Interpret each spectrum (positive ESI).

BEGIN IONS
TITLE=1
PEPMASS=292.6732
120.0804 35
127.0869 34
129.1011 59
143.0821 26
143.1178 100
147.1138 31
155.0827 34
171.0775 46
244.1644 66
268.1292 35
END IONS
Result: No confident match or formula. Retention time: 2.4 min.

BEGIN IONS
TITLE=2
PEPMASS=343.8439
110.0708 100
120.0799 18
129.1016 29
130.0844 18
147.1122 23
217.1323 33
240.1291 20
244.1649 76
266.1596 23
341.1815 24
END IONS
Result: Fragments with one fitting formula: 120.0799 C8H10N+. Commonly read as 120.0799 (phenylalanine immonium), though other structures fit. Retention time: 2.5 min.

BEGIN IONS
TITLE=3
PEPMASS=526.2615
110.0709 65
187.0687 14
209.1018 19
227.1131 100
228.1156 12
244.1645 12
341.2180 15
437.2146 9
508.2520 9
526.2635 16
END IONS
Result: [M+H]+ of C22H35N7O8; a weak lead is CC(C)CC(NC(=O)CNC(=O)C(N)CCC(=O)O)C(=O)NC(Cc1cnc[nH]1)C(=O)NC(C)C(=O)O or something close to it. Likely class: Polypeptides. Retention time: 2.6 min.
Chance of each structure for C22H35N7O8 [M+H]+: CC(C)CC(NC(=O)CNC(=O)C(N)CCC(=O)O)C(=O)NC(Cc1cnc[nH]1)C(=O)NC(C)C(=O)O, p=0.24; CCC(C)C(NC(=O)CNC(=O)C(N)CCC(=O)O)C(=O)NC(Cc1cnc[nH]1)C(=O)NC(C)C(=O)O (in silico), p=0.03; something else, p=0.73
Assigned peaks: 526.2635 = precursor; 508.2520 = C22H34N7O7+ (H2O lost); 341.2180 = C16H29N4O4+; 244.1645 = C11H22N3O3+; 227.1131 = C9H15N4O3+; 187.0687 = C5H9N5O3+•; 110.0709 = C5H8N3+

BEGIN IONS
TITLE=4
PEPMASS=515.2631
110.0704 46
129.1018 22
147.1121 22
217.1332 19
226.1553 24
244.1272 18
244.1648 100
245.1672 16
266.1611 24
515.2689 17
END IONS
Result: Fragments with one fitting formula: 147.1121 C6H15N2O2+, 129.1018 C6H13N2O+, 110.0704 C5H8N3+. Commonly read as 110.0704 (histidine immonium), though other structures fit. Retention time: 2.6 min.

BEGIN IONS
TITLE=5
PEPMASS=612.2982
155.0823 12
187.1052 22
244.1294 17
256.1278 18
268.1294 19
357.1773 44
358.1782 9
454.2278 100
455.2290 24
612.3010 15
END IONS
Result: Tentative composition C26H42N7O10+. Retention time: 2.7 min.
Assigned peaks: 612.3010 = precursor; 454.2278 = C20H32N5O7+; 256.1278 = C11H18N3O4+

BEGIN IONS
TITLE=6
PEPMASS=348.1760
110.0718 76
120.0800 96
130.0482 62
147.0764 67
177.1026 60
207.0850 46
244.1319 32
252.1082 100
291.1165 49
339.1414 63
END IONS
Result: Fragments with one fitting formula: 120.0800 C8H10N+. Commonly read as 120.0800 (phenylalanine immonium), though other structures fit. Retention time: 2.7 min.

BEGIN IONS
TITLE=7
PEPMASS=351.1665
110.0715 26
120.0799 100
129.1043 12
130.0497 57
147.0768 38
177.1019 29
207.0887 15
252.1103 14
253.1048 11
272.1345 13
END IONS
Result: [M+H]+ of C16H22N4O5; a weak lead is Gly-Phe-Gln, NCC(=O)NC(Cc1ccccc1)C(=O)NC(CCC(N)=O)C(=O)O or something close to it. A better scan would help confirm this. Retention time: 2.8 min.
Chance of each structure for C16H22N4O5 [M+H]+: Gly-Phe-Gln, NCC(=O)NC(Cc1ccccc1)C(=O)NC(CCC(N)=O)C(=O)O, p=0.63; something else, p=0.37
Assigned peaks: 272.1345 = C12H20N2O5+•; 252.1103 = C12H16N2O4+•; 207.0887 = C11H13NO3+•; 177.1019 = C10H13N2O+; 147.0768 = C5H11N2O3+; 130.0497 = C5H8NO3+; 120.0799 = C8H10N+; 110.0715 = C5H8N3+

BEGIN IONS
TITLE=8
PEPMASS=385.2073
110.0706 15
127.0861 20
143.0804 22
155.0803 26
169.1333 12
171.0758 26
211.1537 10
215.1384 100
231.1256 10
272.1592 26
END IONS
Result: Tentative composition C17H29N4O6+. Retention time: 2.8 min.
Assigned peaks: 272.1592 = C12H22N3O4+; 215.1384 = C10H19N2O3+; 211.1537 = C10H19N4O+; 171.0758 = C7H11N2O3+; 169.1333 = C9H17N2O+; 155.0803 = C7H11N2O2+; 143.0804 = C6H11N2O2+; 127.0861 = C6H11N2O+; 110.0706 = C5H8N3+

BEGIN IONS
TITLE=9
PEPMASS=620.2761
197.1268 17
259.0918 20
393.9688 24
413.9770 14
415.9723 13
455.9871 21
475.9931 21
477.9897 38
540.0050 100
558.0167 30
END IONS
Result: Likely formula C25H41N5O13 ([M+H]+, ion C25H42N5O13+). Some main peaks are unassigned, so the spectrum may be mixed. Retention time: 2.8 min.

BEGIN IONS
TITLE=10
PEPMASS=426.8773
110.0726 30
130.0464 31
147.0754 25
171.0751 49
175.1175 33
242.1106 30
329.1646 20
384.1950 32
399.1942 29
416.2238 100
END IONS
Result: Fragments with one fitting formula: 171.0751 C7H11N2O3+, 147.0754 C5H11N2O3+. Retention time: 2.8 min.

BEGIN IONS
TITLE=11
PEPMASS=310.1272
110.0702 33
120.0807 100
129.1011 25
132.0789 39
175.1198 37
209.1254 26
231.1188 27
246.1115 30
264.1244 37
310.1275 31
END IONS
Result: Tentative composition C15H20NO6+. A better scan would help confirm this. Some main peaks are unassigned, so the spectrum may be mixed. Retention time: 2.9 min.

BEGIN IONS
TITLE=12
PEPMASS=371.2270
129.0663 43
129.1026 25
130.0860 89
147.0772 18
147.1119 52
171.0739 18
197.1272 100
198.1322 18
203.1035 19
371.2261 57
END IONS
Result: Likely formula C17H30N4O5 ([M+H]+, ion C17H31N4O5+). Retention time: 2.9 min.
Chance of each structure for C17H30N4O5 [M+H]+: Pyroglutamylisoleucyllysine, CCC(C)C(NC(=O)C1CCC(=O)N1)C(=O)NC(CCCCN)C(=O)O, p=0.11; PyroGlu-Leu-Lys, CC(C)CC(NC(=O)C1CCC(=O)N1)C(=O)NC(CCCCN)C(=O)O, p=0.11; something else, p=0.78
Assigned peaks: 371.2261 = precursor; 203.1035 = C11H13N3O+•; 197.1272 = C10H17N2O2+; 147.1119 = C6H15N2O2+; 130.0860 = C6H12NO2+; 129.1026 = C6H13N2O+

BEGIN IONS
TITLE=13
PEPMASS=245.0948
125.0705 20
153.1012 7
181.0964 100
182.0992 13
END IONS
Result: [M+H]+ of C10H16N2O3S; a weak lead is Cyclo(L-Pro-OMet), C[S+]([O-])CCC1NC(=O)C2CCCN2C1=O or something close to it. Likely class: Carboxylic acids and derivatives. Retention time: 2.9 min.
Chance of each structure for C10H16N2O3S [M+H]+: Cyclo(L-Pro-OMet), C[S+]([O-])CCC1NC(=O)C2CCCN2C1=O, p=0.63; something else, p=0.37
Assigned peaks: 181.0964 = C9H13N2O2+ (CH4OS lost); 153.1012 = C8H13N2O+ (C2H4O2S lost); 125.0705 = C6H9N2O+

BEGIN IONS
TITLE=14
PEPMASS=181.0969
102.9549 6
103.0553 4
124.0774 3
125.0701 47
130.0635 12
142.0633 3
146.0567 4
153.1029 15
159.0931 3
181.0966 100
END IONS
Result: Tentative composition C9H13N2O2+. A better scan would help confirm this. Retention time: 2.9 min.
Assigned peaks: 181.0966 = precursor; 125.0701 = C6H9N2O+ (C3H4O lost)

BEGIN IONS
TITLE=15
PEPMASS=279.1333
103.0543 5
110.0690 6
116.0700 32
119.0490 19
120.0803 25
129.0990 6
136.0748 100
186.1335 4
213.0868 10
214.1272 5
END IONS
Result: [M+H]+ of C14H18N2O4; a weak lead is tyrosyl-proline, NC(Cc1ccc(O)cc1)C(=O)N1CCCC1C(=O)O or something close to it. Retention time: 2.9 min.
Chance of each structure for C14H18N2O4 [M+H]+: tyrosyl-proline, NC(Cc1ccc(O)cc1)C(=O)N1CCCC1C(=O)O, p=0.52; something else, p=0.48
Assigned peaks: 213.0868 = C9H13N2O4+ (C5H6 lost); 136.0748 = C8H10NO+; 120.0803 = C8H10N+; 119.0490 = C8H7O+; 116.0700 = C5H10NO2+; 103.0543 = C8H7+

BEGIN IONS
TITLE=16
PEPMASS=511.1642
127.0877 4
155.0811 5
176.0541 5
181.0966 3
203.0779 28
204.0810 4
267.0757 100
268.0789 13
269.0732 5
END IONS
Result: Tentative composition C20H32N4NaO6S2+. Likely class: Carboxylic acids and derivatives. Retention time: 2.9 min.
Assigned peaks: 203.0779 = C9H12N2NaO2+; 176.0541 = C6H10NO5+; 155.0811 = C7H11N2O2+

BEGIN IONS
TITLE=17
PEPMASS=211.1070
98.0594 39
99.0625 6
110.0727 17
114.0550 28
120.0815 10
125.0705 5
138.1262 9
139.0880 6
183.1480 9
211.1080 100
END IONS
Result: Tentative composition C10H15N2O3+. Retention time: 2.9 min.
Assigned peaks: 211.1080 = precursor; 125.0705 = C6H9N2O+ (C4H6O2 lost); 114.0550 = C5H8NO2+ (C5H7NO lost); 98.0594 = C5H8NO+

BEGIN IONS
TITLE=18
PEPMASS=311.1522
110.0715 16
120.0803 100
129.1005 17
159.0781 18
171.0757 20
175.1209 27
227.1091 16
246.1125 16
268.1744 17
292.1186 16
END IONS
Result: Fragments with one fitting formula: 120.0803 C8H10N+. Commonly read as 120.0803 (phenylalanine immonium), though other structures fit. Retention time: 3.0 min.

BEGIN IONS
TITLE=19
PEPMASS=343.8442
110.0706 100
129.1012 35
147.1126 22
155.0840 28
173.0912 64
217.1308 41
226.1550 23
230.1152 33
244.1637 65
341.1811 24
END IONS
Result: Fragments with one fitting formula: 110.0706 C5H8N3+. Commonly read as 110.0706 (histidine immonium), though other structures fit. Retention time: 3.0 min.

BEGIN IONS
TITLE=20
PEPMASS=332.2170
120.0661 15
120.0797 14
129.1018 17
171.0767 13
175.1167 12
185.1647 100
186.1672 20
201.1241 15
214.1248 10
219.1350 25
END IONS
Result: Tentative composition C15H30N3O5+. Retention time: 3.0 min.
Chance of each structure for C15H29N3O5 [M+H]+: Leu-Val-Thr, CC(C)CC(N)C(=O)NC(C(=O)NC(C(=O)O)C(C)O)C(C)C, p=0.10; Ile-Val-Thr, CCC(C)C(N)C(=O)NC(C(=O)NC(C(=O)O)C(C)O)C(C)C, p=0.06; Val-Leu-Thr, CC(C)CC(NC(=O)C(N)C(C)C)C(=O)NC(C(=O)O)C(C)O, p=0.04; CCCC(NC(=O)C(N)CC(C)C)C(=O)NC(C(=O)O)C(C)O (in silico), p=0.04; Val-Ile-Thr, CCC(C)C(NC(=O)C(N)C(C)C)C(=O)NC(C(=O)O)C(C)O, p=0.04; something else, p=0.72
Assigned peaks: 219.1350 = C12H17N3O+•; 201.1241 = C12H15N3+•; 185.1647 = C10H21N2O+; 171.0767 = C7H11N2O3+; 129.1018 = C6H13N2O+; 120.0797 = C8H10N+

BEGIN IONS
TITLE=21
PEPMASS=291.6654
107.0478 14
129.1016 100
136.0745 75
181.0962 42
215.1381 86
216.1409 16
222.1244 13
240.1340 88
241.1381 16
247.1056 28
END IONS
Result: Unassigned. Retention time: 3.0 min.

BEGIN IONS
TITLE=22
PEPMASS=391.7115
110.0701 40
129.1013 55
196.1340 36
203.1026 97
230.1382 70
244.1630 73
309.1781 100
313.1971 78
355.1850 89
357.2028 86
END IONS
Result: Fragments with one fitting formula: 110.0701 C5H8N3+. Commonly read as 110.0701 (histidine immonium), though other structures fit. Retention time: 3.1 min.

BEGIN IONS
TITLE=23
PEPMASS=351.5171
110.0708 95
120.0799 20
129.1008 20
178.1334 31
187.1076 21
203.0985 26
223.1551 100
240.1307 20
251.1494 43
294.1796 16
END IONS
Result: Fragments with one fitting formula: 120.0799 C8H10N+. Commonly read as 120.0799 (phenylalanine immonium), though other structures fit. Retention time: 3.1 min.

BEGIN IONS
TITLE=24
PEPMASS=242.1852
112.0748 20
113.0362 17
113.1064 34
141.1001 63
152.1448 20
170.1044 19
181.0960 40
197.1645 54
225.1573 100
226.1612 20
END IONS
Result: Neutral losses: NH3 to 225.1573, CH3NO to 197.1645. Fragments with one fitting formula: 113.1064 C6H13N2+. Retention time: 3.1 min.

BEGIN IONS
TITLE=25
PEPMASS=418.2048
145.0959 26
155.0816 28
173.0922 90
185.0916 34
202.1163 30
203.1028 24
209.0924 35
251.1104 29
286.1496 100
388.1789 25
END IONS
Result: Fragments with one fitting formula: 145.0959 C6H13N2O2+. Retention time: 3.1 min.

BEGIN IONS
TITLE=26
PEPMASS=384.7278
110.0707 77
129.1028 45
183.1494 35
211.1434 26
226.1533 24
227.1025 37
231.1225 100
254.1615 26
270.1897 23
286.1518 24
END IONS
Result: Fragments with one fitting formula: 110.0707 C5H8N3+. Commonly read as 110.0707 (histidine immonium), though other structures fit. Retention time: 3.1 min.

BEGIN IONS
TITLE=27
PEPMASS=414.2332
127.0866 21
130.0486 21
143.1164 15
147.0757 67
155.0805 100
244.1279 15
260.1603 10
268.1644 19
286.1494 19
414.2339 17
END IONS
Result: [M+H]+ of C18H31N5O6; a weak lead is CC(C)CC(NC(=O)CNC(=O)C1CCCN1)C(=O)NC(CCC(N)=O)C(=O)O or something close to it. Retention time: 3.1 min.
Chance of each structure for C18H31N5O6 [M+H]+: CC(C)CC(NC(=O)CNC(=O)C1CCCN1)C(=O)NC(CCC(N)=O)C(=O)O, p=0.19; CCC(C)C(NC(=O)CNC(=O)C1CCCN1)C(=O)NC(CCC(N)=O)C(=O)O (in silico), p=0.05; something else, p=0.76
Assigned peaks: 414.2339 = precursor; 286.1494 = C11H20N5O4+; 268.1644 = C13H22N3O3+; 260.1603 = C11H22N3O4+; 244.1279 = C10H18N3O4+; 155.0805 = C7H11N2O2+; 147.0757 = C5H11N2O3+; 143.1164 = C7H15N2O+; 130.0486 = C5H8NO3+; 127.0866 = C6H11N2O+

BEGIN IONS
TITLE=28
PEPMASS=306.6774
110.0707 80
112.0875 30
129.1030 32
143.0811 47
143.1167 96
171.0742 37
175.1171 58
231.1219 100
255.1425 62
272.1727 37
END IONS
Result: No annotation. Retention time: 3.2 min.

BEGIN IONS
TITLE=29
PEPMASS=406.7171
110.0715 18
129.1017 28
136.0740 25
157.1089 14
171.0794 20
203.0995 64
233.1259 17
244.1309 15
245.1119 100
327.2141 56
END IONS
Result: Unassigned. Retention time: 3.2 min.

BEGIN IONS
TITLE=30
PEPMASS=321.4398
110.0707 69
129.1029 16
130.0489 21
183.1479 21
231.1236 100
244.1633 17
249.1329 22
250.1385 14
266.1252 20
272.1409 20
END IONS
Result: Fragments with one fitting formula: 110.0707 C5H8N3+. Commonly read as 110.0707 (histidine immonium), though other structures fit. Retention time: 3.2 min.

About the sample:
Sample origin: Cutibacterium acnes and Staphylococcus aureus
Instrument: maXis
Preparation in this study: Supernatant adsorbed on XAD16 resin (4 h shaking), eluted with methanol, freeze-dried, resuspended; UPLC C18 (Kinetex 50x2.1 mm), maXis Q-TOF, ESI positive.
Run details: strain: KPA171202 and JE2; material: culture supernatant XAD16 extract; medium: BHI liquid medium; method: C18 reversed phase, ESI positive, maXis Q-TOF; treatment: coculture; setting: anaerobic culture
Project: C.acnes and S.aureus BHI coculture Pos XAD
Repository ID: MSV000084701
